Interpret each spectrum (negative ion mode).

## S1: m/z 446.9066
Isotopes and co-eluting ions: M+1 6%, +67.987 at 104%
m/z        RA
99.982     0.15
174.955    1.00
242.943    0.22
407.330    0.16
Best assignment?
Reads as inorganic or metal-containing ion. Elutes at 1305 s. Energy setting: 25.

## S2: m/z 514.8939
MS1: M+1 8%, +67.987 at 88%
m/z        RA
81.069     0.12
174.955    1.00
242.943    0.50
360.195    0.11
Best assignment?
Reads as inorganic or metal-containing ion. Elutes at 1305 s. Energy setting: 25.

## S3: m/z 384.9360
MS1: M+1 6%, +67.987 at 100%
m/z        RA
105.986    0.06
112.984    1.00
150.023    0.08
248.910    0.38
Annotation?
Reads as inorganic or metal-containing ion. Elutes at 1305 s. Energy setting: 25.

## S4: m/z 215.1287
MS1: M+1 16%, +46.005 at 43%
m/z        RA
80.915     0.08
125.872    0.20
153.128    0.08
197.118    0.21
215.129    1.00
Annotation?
C11H19O4-; most likely C11H20O4 as [M-H]-. No structure assigned. Elutes at 1305 s. Energy setting: 25.
Fragment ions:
  153.128 C10H17O-
  197.118 C11H17O3-
  215.129 C11H19O4- (precursor)
Candidates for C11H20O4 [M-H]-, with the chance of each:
  Undecanedioic acid, O=C(O)CCCCCCCCCC(=O)O: 0.30
  none of these: 0.70

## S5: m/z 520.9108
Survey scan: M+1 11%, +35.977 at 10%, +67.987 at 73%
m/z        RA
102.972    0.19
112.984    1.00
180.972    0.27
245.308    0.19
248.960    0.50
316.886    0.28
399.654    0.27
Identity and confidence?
Reads as inorganic or metal-containing ion. Elutes at 1306 s. Energy setting: 25.

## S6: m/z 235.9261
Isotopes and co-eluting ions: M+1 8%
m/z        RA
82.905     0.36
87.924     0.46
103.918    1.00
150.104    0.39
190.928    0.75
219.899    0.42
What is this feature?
Reads as inorganic or metal-containing ion. Elutes at 1306 s. Energy setting: 25.

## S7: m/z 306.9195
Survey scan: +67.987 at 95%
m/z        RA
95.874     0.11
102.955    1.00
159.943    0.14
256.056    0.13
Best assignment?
Reads as inorganic or metal-containing ion. Elutes at 1308 s. Energy setting: 25.

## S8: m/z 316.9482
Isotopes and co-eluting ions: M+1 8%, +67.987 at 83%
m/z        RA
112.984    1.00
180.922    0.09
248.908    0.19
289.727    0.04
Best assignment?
Reads as inorganic or metal-containing ion. Elutes at 1308 s. Energy setting: 25.

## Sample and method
Organism or sample type: Homo sapiens
Mass spectrometer: Thermo Q Exactive Orbitrap
Genotype: STBD1 knockdown (shSTBD1)
Medium: DMEM with 10% fetal bovine serum
Material: renal cancer cells
Method: negative ion mode
Strain: RCC4
Extract: methanol-chloroform lipid extraction
Data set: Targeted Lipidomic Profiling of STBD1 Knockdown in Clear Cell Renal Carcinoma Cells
